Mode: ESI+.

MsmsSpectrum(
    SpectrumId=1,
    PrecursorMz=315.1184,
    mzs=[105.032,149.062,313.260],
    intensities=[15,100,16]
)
Tentative composition C18H19O5+. A better scan would help confirm this. Much of the strong signal is not assigned to this ion. RT 8.2 min.

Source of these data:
Sample origin: Homo sapiens
Mass spectrometer: maXis
Preparation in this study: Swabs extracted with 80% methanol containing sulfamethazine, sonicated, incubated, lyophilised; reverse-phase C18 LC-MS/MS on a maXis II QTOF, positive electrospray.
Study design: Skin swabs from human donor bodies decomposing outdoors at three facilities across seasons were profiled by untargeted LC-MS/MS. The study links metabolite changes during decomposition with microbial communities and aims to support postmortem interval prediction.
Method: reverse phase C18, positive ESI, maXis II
Extract: 80% methanol
Material: skin swab
Treatment: decomposition of donor body outdoors
Clinical group: deceased
Data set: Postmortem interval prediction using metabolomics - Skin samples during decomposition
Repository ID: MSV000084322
